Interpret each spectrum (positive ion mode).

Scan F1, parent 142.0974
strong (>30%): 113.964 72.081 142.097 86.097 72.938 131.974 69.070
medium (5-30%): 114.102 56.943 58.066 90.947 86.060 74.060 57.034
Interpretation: Composition C6H12N3O+; not identified further. Another ion of the same compound would help confirm this. Estimated probability 0.98. The spectrum may be mixed. tR 83 s. CE 30.
Assigned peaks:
142.097 C6H12N3O+ (precursor)
114.102 C5H12N3+ loss of CO
86.097 C5H12N+ loss of CN2O
86.060 C4H8NO+ loss of C2H4N2
74.060 C3H8NO+ loss of C3H4N2
72.081 C4H10N+ loss of C2H2N2O
69.070 C5H9+ loss of CH3N3O
58.066 C3H8N+ loss of C3H4N2O
57.034 C3H5O+ loss of C3H7N3

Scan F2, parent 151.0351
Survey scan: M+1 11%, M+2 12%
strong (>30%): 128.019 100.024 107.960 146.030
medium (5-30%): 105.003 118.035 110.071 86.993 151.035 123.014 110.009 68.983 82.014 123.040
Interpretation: Probably not a sample metabolite as such: magnesium adduct ion, MgC5H7N2O2+. Estimated probability 0.81. tR 39 s. CE 30.

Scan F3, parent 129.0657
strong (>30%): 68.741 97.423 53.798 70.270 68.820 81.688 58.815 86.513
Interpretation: Composition C5H9N2O2+; not identified further. Another ion of the same compound would help confirm this. Some main peaks are unassigned, so the spectrum may be mixed. tR 87 s. CE 30.

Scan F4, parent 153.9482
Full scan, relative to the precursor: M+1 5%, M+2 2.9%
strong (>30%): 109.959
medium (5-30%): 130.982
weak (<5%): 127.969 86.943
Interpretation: Likely inorganic or metal-containing ion. Estimated probability 0.80. tR 40 s. CE 30.

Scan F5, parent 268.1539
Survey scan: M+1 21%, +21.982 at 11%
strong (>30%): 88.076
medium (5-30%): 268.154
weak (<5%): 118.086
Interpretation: Ion formula probably C14H22NO4+. Estimated probability 0.76. tR 55 s. CE 30.
Assigned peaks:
268.154 C14H22NO4+ (precursor)
118.086 C5H12NO2+
88.076 C4H10NO+

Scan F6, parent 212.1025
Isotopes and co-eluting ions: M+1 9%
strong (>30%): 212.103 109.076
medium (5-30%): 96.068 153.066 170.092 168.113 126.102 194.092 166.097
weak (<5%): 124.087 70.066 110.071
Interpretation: Likely N-Acetyl-3-methylhistidine, CC(=O)NC(Cc1cncn1C)C(=O)O (C9H13N3O3, [M+H]+). Class: Carboxylic acids and derivatives. Estimated probability 0.71. tR 42 s. CE 30.
Possible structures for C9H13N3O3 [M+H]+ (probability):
N-Acetyl-3-methylhistidine, CC(=O)NC(Cc1cncn1C)C(=O)O (71%)
N-Acetyl-1-methyl-histidine, CC(=O)NC(Cc1cn(C)cn1)C(=O)O (7%)
other (22%)
Assigned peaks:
212.103 C9H14N3O3+ (precursor)
194.092 C9H12N3O2+ loss of H2O
170.092 C7H12N3O2+ loss of C2H2O
168.113 C8H14N3O+ loss of CO2
166.097 C8H12N3O+ loss of CH2O2
153.066 C7H9N2O2+ loss of C2H5NO
126.102 C6H12N3+ loss of C3H2O3
109.076 C6H9N2+

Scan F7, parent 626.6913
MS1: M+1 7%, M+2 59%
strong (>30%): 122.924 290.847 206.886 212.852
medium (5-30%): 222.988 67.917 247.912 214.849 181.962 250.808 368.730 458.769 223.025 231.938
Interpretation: Likely inorganic or metal-containing ion. Estimated probability 0.65. tR 45 s. CE 30.

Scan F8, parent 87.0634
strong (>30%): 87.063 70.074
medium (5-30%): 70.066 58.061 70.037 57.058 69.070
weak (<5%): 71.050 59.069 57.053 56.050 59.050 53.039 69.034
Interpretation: Composition C4H8NO+; not identified further. What was isolated is the M+1 isotope of that ion. The spectrum may be mixed. tR 89 s. CE 30.

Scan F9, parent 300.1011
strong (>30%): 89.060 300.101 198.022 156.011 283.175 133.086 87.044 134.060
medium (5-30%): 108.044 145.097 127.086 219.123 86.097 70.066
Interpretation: Tentative formulas, best first: C12H18N3O4S+ (79% of fragment height). If right, neutral C12H17N3O4S, [M+H]+. If C12H18N3O4S+: assigned ions: 198.022 C8H8NO3S+, 156.011 C6H6NO2S+, 145.097 C6H13N2O2+, 134.060 C8H8NO+, 133.086 C6H13O3+, 127.086 C6H11N2O+, 108.044 C6H6NO+, 89.060 C4H9O2+, 87.044 C4H7O2+, 86.097 C5H12N+, 70.066 C4H8N+. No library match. The spectrum may be mixed. tR 256 s. CE 30.

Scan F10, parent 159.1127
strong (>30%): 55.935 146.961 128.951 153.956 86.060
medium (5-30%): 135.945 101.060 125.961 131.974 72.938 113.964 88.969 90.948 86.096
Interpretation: Ion formula probably C7H15N2O2+. Another ion of the same compound would help confirm this. Some main peaks are unassigned, so the spectrum may be mixed. The spectrum may be mixed. tR 142 s. CE 30.

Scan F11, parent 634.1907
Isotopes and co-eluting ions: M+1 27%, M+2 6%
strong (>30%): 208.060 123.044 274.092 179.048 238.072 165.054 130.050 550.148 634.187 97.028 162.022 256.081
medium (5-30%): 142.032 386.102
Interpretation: Ion formula probably C25H36N3O14S+. Class: Carboxylic acids and derivatives. Estimated probability 0.53. tR 264 s. CE 30.
Assigned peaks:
634.187 C25H36N3O14S+ (precursor)
550.148 C24H28N3O10S+ loss of CH8O4
386.102 C15H20N3O7S+
274.092 C11H16NO7+
256.081 C11H14NO6+
238.072 C11H12NO5+
208.060 C10H10NO4+
165.054 C9H9O3+
162.022 C5H8NO3S+
142.032 C6H8NOS+
130.050 C5H8NO3+
123.044 C7H7O2+
97.028 C5H5O2+

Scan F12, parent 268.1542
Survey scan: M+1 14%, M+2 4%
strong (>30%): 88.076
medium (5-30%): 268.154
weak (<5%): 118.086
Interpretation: Ion formula probably C14H22NO4+. Estimated probability 0.76. tR 216 s. CE 30.
Assigned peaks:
268.154 C14H22NO4+ (precursor)
88.076 C4H10NO+

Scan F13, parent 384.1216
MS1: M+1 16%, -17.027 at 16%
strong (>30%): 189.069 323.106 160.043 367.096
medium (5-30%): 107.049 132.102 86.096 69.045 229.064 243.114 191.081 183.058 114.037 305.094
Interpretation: Likely formula C16H21N3O6S ([M+H]+, ion C16H22N3O6S+). Class: Carboxylic acids and derivatives. Estimated probability 0.78. tR 96 s. CE 30.
Possible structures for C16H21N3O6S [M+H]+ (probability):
amoxicilloic acid, CC1(C)SC(C(NC(=O)C(N)c2ccc(O)cc2)C(=O)O)NC1C(=O)O (50%)
CC(C)(S)C(N=CC(NC(=O)C(N)c1ccc(O)cc1)C(=O)O)C(=O)O (4%)
other (46%)
Assigned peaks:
367.096 C16H19N2O6S+ loss of NH3
323.106 C15H19N2O4S+ loss of CH3NO2
243.114 C14H15N2O2+
229.064 C9H13N2O3S+
191.081 C10H11N2O2+
183.058 C8H11N2OS+
160.043 C6H10NO2S+
132.102 C6H14NO2+
114.037 C5H8NS+
107.049 C7H7O+
86.096 C5H12N+
69.045 C3H5N2+

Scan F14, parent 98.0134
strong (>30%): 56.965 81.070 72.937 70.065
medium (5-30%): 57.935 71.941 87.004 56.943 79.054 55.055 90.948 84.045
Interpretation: Formula: undetermined. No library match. The spectrum may be mixed. tR 41 s. CE 30.

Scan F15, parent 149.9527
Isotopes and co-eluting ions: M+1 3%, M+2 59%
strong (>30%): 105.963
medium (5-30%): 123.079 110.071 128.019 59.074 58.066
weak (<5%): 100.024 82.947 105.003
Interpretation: Precursor loses CO2 to 105.963. Formula: undetermined. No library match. tR 38 s. CE 30.

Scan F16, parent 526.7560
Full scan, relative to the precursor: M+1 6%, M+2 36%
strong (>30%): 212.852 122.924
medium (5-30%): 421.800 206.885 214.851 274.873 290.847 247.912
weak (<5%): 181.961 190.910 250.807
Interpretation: Likely inorganic or metal-containing ion. Estimated probability 0.65. tR 45 s. CE 30.

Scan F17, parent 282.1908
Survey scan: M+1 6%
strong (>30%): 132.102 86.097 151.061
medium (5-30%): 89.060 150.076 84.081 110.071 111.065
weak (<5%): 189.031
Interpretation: Likely formula C12H27NO6 ([M+H]+, ion C12H28NO6+). Estimated probability 0.81. tR 92 s. CE 30.
Possible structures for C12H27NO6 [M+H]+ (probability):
OCCOCCOCCOCCN(CCO)CCO (18%)
OCCOCCNCCOCCOCCOCCO (7%)
other (75%)
Assigned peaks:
150.076 C5H12NO4+
132.102 C6H14NO2+
89.060 C4H9O2+
86.097 C5H12N+
84.081 C5H10N+

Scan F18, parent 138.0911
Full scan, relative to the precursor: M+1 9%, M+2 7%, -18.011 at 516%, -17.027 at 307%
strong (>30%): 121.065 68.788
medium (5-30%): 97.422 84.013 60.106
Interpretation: Composition C8H12NO+; not identified further. This scan alone may not settle the call. Estimated probability 0.98. tR 89 s. CE 30.
Assigned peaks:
121.065 C8H9O+ loss of NH3

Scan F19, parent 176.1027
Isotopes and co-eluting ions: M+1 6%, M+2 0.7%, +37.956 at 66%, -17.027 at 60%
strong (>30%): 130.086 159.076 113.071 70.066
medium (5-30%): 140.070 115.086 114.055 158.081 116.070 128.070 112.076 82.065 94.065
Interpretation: Likely Citrulline, NC(=O)NCCCC(N)C(=O)O (C6H13N3O3, [M+H]+). Class: Carboxylic acids and derivatives. Estimated probability 0.84. tR 47 s. CE 30.
Possible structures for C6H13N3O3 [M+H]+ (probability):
Citrulline, NC(=O)NCCCC(N)C(=O)O (84%)
other (16%)
Assigned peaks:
159.076 C6H11N2O3+ loss of NH3
116.070 C5H10NO2+ loss of CH4N2O
115.086 C5H11N2O+ loss of CH3NO2
114.055 C5H8NO2+ loss of CH6N2O
113.071 C5H9N2O+ loss of CH5NO2
82.065 C5H8N+ loss of CH6N2O3
70.066 C4H8N+

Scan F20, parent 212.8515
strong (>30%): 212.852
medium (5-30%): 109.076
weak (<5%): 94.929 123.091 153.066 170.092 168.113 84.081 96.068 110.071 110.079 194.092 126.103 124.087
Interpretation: Formula: undetermined. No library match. tR 46 s. CE 30.

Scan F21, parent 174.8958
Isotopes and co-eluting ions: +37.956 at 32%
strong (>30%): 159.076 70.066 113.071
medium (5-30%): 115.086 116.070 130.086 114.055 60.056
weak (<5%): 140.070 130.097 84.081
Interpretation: Formula: undetermined. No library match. tR 46 s. CE 30.

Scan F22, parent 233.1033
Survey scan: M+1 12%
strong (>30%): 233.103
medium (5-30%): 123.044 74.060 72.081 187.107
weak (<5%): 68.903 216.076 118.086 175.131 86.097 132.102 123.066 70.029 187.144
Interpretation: Ion formula probably C11H13N4O2+. The call may need more than this one scan. Estimated probability 0.64. tR 102 s. CE 30.
Possible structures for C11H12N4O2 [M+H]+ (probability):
5-[(2,4-diaminopyrimidin-5-yl)methyl]benzene-1,3-diol, Nc1ncc(Cc2cc(O)cc(O)c2)c(N)n1 (25%)
4-[(2,4-diaminopyrimidin-5-yl)methyl]benzene-1,2-diol, Nc1ncc(Cc2ccc(O)c(O)c2)c(N)n1 (5%)
other (70%)
Assigned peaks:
233.103 C11H13N4O2+ (precursor)
216.076 C11H10N3O2+ loss of NH3
123.066 C5H7N4+
123.044 C7H7O2+
74.060 C3H8NO+
70.029 C3H4NO+

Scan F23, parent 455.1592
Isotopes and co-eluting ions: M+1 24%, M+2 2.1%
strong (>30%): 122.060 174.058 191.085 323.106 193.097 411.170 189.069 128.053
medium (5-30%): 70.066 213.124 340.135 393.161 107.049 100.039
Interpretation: Precursor loses CO2 to 411.170. Small ions: 122.060 C7H8NO+, 107.049 C7H7O+, 100.039 C4H6NO2+. Tentative formulas, best first: C19H27N4O7S+ (83% of fragment height); C17H32N2O8PS+ (87% of fragment height). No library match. tR 228 s. CE 30.

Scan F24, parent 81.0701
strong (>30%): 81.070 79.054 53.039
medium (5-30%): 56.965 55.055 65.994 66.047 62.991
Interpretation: Composition C6H9+; not identified further. This scan alone may not settle the call. The spectrum may be mixed. tR 153 s. CE 30.

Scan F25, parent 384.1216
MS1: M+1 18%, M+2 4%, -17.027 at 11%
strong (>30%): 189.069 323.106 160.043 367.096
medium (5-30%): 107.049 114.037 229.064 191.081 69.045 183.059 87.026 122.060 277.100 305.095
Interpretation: Ion formula probably C16H22N3O6S+. Class: Carboxylic acids and derivatives. Estimated probability 0.81. tR 52 s. CE 30.
Assigned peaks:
367.096 C16H19N2O6S+ loss of NH3
323.106 C15H19N2O4S+ loss of CH3NO2
305.095 C15H17N2O3S+ loss of CH5NO3
277.100 C14H17N2O2S+
229.064 C9H13N2O3S+
191.081 C10H11N2O2+
183.059 C8H11N2OS+
160.043 C6H10NO2S+
122.060 C7H8NO+
114.037 C5H8NS+
107.049 C7H7O+
87.026 C4H7S+
69.045 C3H5N2+

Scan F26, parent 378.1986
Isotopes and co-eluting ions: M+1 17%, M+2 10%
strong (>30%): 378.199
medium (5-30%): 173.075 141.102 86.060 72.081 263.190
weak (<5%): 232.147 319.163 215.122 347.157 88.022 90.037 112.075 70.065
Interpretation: Precursor loses CH5N to 347.157. Small ions: 141.102 C7H13N2O+, 112.075 C6H10NO+, 86.060 C4H8NO+, 72.081 C4H10N+, 70.065 C4H8N+. Commonly read as 70.065 (proline immonium), though other structures fit. Formula: undetermined. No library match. tR 37 s. CE 30.

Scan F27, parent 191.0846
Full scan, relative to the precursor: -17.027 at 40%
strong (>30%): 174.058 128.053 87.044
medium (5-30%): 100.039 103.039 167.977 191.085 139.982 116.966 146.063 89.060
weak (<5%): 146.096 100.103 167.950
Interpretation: Ion formula probably C7H15N2O2S+. Class: Carboxylic acids and derivatives. Estimated probability 0.82. tR 158 s. CE 30.
Possible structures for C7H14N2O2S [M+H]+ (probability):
2-(3-aminopropyl)-1,3-thiazolidine-4-carboxylic acid, NCCCC1NC(C(=O)O)CS1 (18%)
CC1(C)SC(CN)NC1C(=O)O (4%)
other (78%)
Assigned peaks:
191.085 C7H15N2O2S+ (precursor)
174.058 C7H12NO2S+ loss of NH3
146.063 C6H12NOS+ loss of CH3NO
128.053 C6H10NS+ loss of CH5NO2
100.039 C4H6NO2+ loss of C3H9NS
87.044 C4H7O2+

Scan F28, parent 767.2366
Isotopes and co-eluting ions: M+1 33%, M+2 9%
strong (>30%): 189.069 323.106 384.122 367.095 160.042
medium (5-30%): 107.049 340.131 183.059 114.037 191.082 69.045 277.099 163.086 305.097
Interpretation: Ion formula probably C32H43N6O12S2+. Class: Carboxylic acids and derivatives. Estimated probability 0.90. tR 136 s. CE 30.
Assigned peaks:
191.082 C10H11N2O2+
183.059 C8H11N2OS+
163.086 C9H11N2O+
160.042 C6H10NO2S+
114.037 C5H8NS+
107.049 C7H7O+
69.045 C3H5N2+

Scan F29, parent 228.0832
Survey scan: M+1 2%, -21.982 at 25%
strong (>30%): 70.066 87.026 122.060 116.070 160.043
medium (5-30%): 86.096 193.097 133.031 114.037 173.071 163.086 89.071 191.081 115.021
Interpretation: Small ions: 116.070 C5H10NO2+, 86.096 C5H12N+, 70.066 C4H8N+. Commonly read as 86.096 (leucine or isoleucine immonium), 70.066 (proline immonium), though other structures fit. Formula: undetermined. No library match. tR 224 s. CE 30.

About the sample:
MS platform: Thermo Scientific Q Exactive Plus
